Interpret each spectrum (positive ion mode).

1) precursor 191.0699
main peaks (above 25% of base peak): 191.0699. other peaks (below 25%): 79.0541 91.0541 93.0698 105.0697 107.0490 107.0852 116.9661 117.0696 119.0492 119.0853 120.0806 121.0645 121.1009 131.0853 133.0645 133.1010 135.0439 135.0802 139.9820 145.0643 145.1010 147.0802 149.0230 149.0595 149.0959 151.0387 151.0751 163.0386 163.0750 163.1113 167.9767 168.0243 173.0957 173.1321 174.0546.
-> Precursor loses C2H4 to 163.0386, C2H2O to 149.0595, C3H6 to 149.0230, C3H2O3 to 105.0697. By mass alone: 151.0751 C9H11O2+, 135.0802 C9H11O+, 131.0853 C10H11+, 121.0645 C8H9O+, 119.0853 C9H11+, 117.0696 C9H9+, 107.0490 C7H7O+, 105.0697 C8H9+, 93.0698 C7H9+, 91.0541 C7H7+, 79.0541 C6H7+. Often a marker: 91.0541 (benzyl or tropylium); isomers are possible. Retention 235 s.

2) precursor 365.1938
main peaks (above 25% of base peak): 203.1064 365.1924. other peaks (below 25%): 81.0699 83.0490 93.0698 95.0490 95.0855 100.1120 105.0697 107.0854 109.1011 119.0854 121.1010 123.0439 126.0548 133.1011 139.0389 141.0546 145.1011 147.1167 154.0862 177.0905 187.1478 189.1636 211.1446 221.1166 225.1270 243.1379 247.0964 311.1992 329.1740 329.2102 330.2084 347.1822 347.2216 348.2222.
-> Ion C18H30NaO6+, likely [M+Na]+ of C18H30O6; structure open. Retention 235 s.

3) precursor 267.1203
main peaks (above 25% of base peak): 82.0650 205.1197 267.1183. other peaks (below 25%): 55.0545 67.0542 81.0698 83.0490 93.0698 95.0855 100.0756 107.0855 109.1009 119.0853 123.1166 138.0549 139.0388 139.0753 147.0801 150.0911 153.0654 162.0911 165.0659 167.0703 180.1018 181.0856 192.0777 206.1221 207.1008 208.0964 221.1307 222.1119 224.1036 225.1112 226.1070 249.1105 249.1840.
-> Ion formula probably C12H20NaO5+. Retention 235 s.
Assigned peaks: 55.0545 = C4H7+ | 67.0542 = C5H7+ | 81.0698 = C6H9+ (loss of C6H11NaO5) | 83.0490 = C5H7O+ (loss of C7H13NaO4) | 93.0698 = C7H9+ (loss of C5H11NaO5) | 95.0855 = C7H11+ (loss of C5H9NaO5) | 107.0855 = C8H11+ (loss of C4H9NaO5) | 109.1009 = C8H13+ (loss of C4H7NaO5) | 119.0853 = C9H11+ (loss of C3H9NaO5) | 123.1166 = C9H15+ (loss of C3H5NaO5) | 139.0388 = C7H7O3+ (loss of C5H13NaO2) | 139.0753 = C8H11O2+ (loss of C4H9NaO3) | 147.0801 = C10H11O+ (loss of C2H9NaO4) | 167.0703 = C9H11O3+ (loss of C3H9NaO2) | 181.0856 = C10H13O3+ (loss of C2H7NaO2) | 205.1197 = C11H18NaO2+ (loss of CH2O3) | 207.1008 = C12H15O3+ (loss of H5NaO2) | 225.1112 = C12H17O4+ (loss of H3NaO) | 267.1183 = C12H20NaO5+ precursor

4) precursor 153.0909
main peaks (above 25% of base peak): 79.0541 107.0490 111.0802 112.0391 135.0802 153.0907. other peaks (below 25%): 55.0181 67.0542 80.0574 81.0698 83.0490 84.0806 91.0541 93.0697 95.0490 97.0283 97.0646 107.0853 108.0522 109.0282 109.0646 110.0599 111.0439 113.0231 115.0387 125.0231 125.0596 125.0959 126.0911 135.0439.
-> Precursor loses H2O to 135.0802, CO to 125.0959, C2H2O to 111.0802, C2H6O to 107.0490. By mass alone: 135.0802 C9H11O+, 125.0959 C8H13O+, 111.0802 C7H11O+, 111.0439 C6H7O2+, 110.0599 C6H8NO+, 107.0853 C8H11+, 107.0490 C7H7O+, 97.0646 C6H9O+, 97.0283 C5H5O2+, 95.0490 C6H7O+, 93.0697 C7H9+, 84.0806 C5H10N+, 83.0490 C5H7O+, 81.0698 C6H9+, 79.0541 C6H7+, 55.0181 C3H3O+. Often a marker: 84.0806 (lysine or pipecolate immonium); isomers are possible. Retention 236 s.

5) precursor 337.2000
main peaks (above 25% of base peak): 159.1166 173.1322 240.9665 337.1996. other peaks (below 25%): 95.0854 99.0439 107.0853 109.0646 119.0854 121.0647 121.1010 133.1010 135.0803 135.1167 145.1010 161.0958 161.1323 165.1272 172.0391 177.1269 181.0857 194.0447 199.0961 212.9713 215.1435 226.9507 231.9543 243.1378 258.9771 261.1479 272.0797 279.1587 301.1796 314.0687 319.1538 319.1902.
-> Ion formula C19H29O5+; adduct and structure open. Retention 237 s.
Assigned peaks: 95.0854 = C7H11+ | 99.0439 = C5H7O2+ | 107.0853 = C8H11+ | 109.0646 = C7H9O+ | 119.0854 = C9H11+ | 121.0647 = C8H9O+ | 121.1010 = C9H13+ | 133.1010 = C10H13+ | 135.0803 = C9H11O+ | 135.1167 = C10H15+ | 145.1010 = C11H13+ (loss of C8H16O5) | 159.1166 = C12H15+ (loss of C7H14O5) | 161.0958 = C11H13O+ (loss of C8H16O4) | 161.1323 = C12H17+ (loss of C7H12O5) | 165.1272 = C11H17O+ (loss of C8H12O4) | 173.1322 = C13H17+ (loss of C6H12O5) | 177.1269 = C12H17O+ (loss of C7H12O4) | 181.0857 = C10H13O3+ (loss of C9H16O2) | 199.0961 = C10H15O4+ (loss of C9H14O) | 215.1435 = C15H19O+ (loss of C4H10O4) | 243.1378 = C16H19O2+ (loss of C3H10O3) | 261.1479 = C16H21O3+ (loss of C3H8O2) | 279.1587 = C16H23O4+ (loss of C3H6O) | 301.1796 = C19H25O3+ (loss of 2 H2O) | 319.1902 = C19H27O4+ (loss of H2O) | 337.1996 = C19H29O5+ precursor

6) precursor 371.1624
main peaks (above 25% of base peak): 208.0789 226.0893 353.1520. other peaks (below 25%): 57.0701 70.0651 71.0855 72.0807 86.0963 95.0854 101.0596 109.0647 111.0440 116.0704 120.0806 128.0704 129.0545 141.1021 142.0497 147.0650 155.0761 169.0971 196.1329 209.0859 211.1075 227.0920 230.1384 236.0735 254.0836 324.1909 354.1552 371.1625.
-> Precursor loses H2O to 353.1520. By mass alone: 169.0971 C8H13N2O2+, 147.0650 C6H11O4+, 142.0497 C6H8NO3+, 129.0545 C6H9O3+, 120.0806 C8H10N+, 116.0704 C5H10NO2+, 111.0440 C6H7O2+, 101.0596 C5H9O2+, 86.0963 C5H12N+, 71.0855 C5H11+. Formula candidates: C17H27N2O5S+ (score 0.46, explains 93%). Retention 235 s.

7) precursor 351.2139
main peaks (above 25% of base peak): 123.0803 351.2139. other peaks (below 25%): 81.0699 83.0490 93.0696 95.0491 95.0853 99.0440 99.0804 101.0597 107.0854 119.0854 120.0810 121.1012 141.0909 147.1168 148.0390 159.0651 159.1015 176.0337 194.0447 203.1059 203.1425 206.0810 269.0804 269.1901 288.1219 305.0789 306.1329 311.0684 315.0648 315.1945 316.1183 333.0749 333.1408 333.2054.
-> Ion formula probably C18H32NaO5+. A better scan would help confirm this. Retention 236 s.
Assigned peaks: 81.0699 = C6H9+ | 83.0490 = C5H7O+ | 95.0491 = C6H7O+ | 95.0853 = C7H11+ | 99.0440 = C5H7O2+ | 99.0804 = C6H11O+ | 101.0597 = C5H9O2+ | 107.0854 = C8H11+ | 119.0854 = C9H11+ | 123.0803 = C8H11O+ | 141.0909 = C8H13O2+ | 159.0651 = C7H11O4+ (loss of C11H21NaO) | 159.1015 = C8H15O3+ (loss of C10H17NaO2) | 351.2139 = C18H32NaO5+ precursor

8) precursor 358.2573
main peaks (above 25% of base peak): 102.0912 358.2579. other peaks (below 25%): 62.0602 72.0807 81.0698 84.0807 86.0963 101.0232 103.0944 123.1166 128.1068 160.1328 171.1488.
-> Ion formula probably C19H36NO5+. Retention 233 s.
Chance of each structure for C19H35NO5 [M+H]+: CCCCOC(=O)CCC(=O)OC1CC(C)(C)N(CCO)C(C)(C)C1 (in silico) 12% | something else 88%
Assigned peaks: 62.0602 = C2H8NO+ | 72.0807 = C4H10N+ | 81.0698 = C6H9+ | 86.0963 = C5H12N+ | 101.0232 = C4H5O3+ | 102.0912 = C5H12NO+ | 123.1166 = C9H15+ | 128.1068 = C7H14NO+ | 160.1328 = C8H18NO2+ (loss of C11H18O3) | 358.2579 = C19H36NO5+ precursor

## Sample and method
Sample origin: Alternaria
MS platform: Q Exactive
Preparation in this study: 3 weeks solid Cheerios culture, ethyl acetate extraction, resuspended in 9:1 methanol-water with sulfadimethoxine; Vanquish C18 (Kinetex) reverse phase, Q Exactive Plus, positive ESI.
Material: fungal culture extract
Method: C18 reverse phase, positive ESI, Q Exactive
Extract: ethyl acetate
Time: 3 weeks
Data set: Chemical and Genetic Fungal Diversity
